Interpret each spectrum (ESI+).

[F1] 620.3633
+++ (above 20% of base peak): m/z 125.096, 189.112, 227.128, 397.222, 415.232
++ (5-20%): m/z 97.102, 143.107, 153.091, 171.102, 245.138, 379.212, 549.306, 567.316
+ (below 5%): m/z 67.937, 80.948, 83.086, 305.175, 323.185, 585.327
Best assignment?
Tentative composition C30H54NO12+. Retention 626 s.
Peak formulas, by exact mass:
- m/z 585.327 C30H49O11+ (H2O + NH3 lost)
- m/z 567.316 C30H47O10+ (2 H2O + NH3 lost)
- m/z 549.306 C30H45O9+ (H9NO3 lost)
- m/z 397.222 C21H33O7+
- m/z 245.138 C12H21O5+
- m/z 227.128 C12H19O4+
- m/z 189.112 C9H17O4+
- m/z 171.102 C9H15O3+
- m/z 153.091 C9H13O2+
- m/z 143.107 C8H15O2+
- m/z 125.096 C8H13O+
- m/z 97.102 C7H13+

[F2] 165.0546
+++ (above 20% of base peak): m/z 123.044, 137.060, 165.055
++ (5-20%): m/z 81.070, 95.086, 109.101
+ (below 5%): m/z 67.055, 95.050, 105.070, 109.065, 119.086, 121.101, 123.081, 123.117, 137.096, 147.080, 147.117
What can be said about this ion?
Tentative composition C9H9O3+. Retention 629 s.
Peak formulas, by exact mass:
- m/z 165.055 C9H9O3+ precursor
- m/z 137.060 C8H9O2+ (CO lost)
- m/z 123.044 C7H7O2+ (C2H2O lost)
- m/z 109.065 C7H9O+ (C2O2 lost)
- m/z 81.070 C6H9+ (C3O3 lost)
- m/z 67.055 C5H7+ (C4H2O3 lost)

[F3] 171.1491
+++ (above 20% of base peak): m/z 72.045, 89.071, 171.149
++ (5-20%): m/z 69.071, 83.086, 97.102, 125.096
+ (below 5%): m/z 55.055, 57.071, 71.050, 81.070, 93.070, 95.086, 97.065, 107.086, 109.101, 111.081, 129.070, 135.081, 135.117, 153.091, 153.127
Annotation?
Tentatively 3-Cyclohexyl-1,1-dimethylurea, CN(C)C(=O)NC1CCCCC1 or a related isomer (C9H18N2O, [M+H]+). Retention 639 s.
Candidates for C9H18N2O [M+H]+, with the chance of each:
- 3-Cyclohexyl-1,1-dimethylurea, CN(C)C(=O)NC1CCCCC1 0.30
- other 0.70
Peak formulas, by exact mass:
- m/z 171.149 C9H19N2O+ precursor
- m/z 125.096 C8H13O+ (CH6N2 lost)
- m/z 111.081 C7H11O+ (C2H8N2 lost)
- m/z 109.101 C8H13+ (CH6N2O lost)
- m/z 107.086 C8H11+ (CH8N2O lost)
- m/z 97.102 C7H13+ (C2H6N2O lost)
- m/z 97.065 C6H9O+ (C3H10N2 lost)
- m/z 95.086 C7H11+ (C2H8N2O lost)
- m/z 93.070 C7H9+ (C2H10N2O lost)
- m/z 89.071 C3H9N2O+ (C6H10 lost)
- m/z 83.086 C6H11+ (C3H8N2O lost)
- m/z 81.070 C6H9+ (C3H10N2O lost)
- m/z 72.045 C3H6NO+ (C6H13N lost)
- m/z 69.071 C5H9+
- m/z 55.055 C4H7+

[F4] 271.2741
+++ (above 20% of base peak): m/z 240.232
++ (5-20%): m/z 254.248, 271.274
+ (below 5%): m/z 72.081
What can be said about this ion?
Likely formula C16H34N2O ([M+H]+, ion C16H35N2O+). Retention 636 s.
Candidates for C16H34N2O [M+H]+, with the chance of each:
- N-[3-(methylamino)propyl]dodecanamide, CCCCCCCCCCCC(=O)NCCCNC 0.30
- N-(3-aminopropyl)-N-methyldodecanamide, CCCCCCCCCCCC(=O)N(C)CCCN 0.07
- other 0.63
Peak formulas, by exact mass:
- m/z 271.274 C16H35N2O+ precursor
- m/z 254.248 C16H32NO+ (NH3 lost)
- m/z 240.232 C15H30NO+ (CH5N lost)

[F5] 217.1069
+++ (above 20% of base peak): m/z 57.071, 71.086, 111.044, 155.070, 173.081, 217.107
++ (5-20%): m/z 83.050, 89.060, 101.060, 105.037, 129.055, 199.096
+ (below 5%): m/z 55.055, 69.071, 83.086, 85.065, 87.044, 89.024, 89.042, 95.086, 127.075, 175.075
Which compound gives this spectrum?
Tentatively Lactone G (AA-DEG), O=C1CCCCC(=O)OCCOCCO1 or a related isomer (C10H16O5, [M+H]+). Retention 623 s.
Candidates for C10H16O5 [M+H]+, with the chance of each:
- Lactone G (AA-DEG), O=C1CCCCC(=O)OCCOCCO1 0.30
- other 0.70
Peak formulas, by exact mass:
- m/z 217.107 C10H17O5+ precursor
- m/z 199.096 C10H15O4+ (H2O lost)
- m/z 173.081 C8H13O4+ (C2H4O lost)
- m/z 155.070 C8H11O3+ (C2H6O2 lost)
- m/z 129.055 C6H9O3+ (C4H8O2 lost)
- m/z 111.044 C6H7O2+
- m/z 101.060 C5H9O2+
- m/z 89.060 C4H9O2+
- m/z 83.086 C6H11+
- m/z 83.050 C5H7O+
- m/z 71.086 C5H11+
- m/z 57.071 C4H9+

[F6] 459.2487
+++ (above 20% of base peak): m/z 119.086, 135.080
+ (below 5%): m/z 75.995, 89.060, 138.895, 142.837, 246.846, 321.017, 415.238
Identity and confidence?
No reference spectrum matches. Formula candidates: C25H35N2O6+ 0.38. By mass alone: 135.080 C9H11O+, 119.086 C9H11+. Retention 630 s.

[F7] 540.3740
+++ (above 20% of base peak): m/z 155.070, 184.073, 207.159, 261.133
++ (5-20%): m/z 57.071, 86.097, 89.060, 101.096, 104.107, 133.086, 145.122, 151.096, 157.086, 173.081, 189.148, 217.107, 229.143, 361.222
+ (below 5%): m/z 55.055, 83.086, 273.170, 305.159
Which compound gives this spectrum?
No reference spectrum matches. Formula: undetermined. By mass alone: 157.086 C8H13O3+, 145.122 C8H17O2+, 133.086 C6H13O3+, 104.107 C5H14NO+, 101.096 C6H13O+, 89.060 C4H9O2+, 86.097 C5H12N+. Retention 629 s.

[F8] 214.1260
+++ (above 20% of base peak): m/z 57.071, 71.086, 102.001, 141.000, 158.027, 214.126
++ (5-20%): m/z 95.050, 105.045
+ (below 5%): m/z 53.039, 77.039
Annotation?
Likely Octhilinone, CCCCCCCCn1sccc1=O (C11H19NOS, [M+H]+). Class: Heteroaromatic compounds. Retention 626 s.
Candidates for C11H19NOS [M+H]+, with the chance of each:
- Octhilinone, CCCCCCCCn1sccc1=O 0.89
- other 0.11
Peak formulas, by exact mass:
- m/z 214.126 C11H20NOS+ precursor
- m/z 102.001 C3H4NOS+
- m/z 95.050 C6H7O+
- m/z 71.086 C5H11+
- m/z 57.071 C4H9+
- m/z 53.039 C4H5+

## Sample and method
Source given for the study: Bathymodiolus antarcticus|1684310
MS platform: Q Exactive
Study design: Spatial metabolomics of deep-sea mussel gill tissue hosting intracellular symbiotic bacteria. The UPLC-MS/MS assay profiles gill filament extracts from several Bathymodiolus and related mussel species, alongside blanks.
Preparation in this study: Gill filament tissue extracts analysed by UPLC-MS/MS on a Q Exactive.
Material: gill filament
Study: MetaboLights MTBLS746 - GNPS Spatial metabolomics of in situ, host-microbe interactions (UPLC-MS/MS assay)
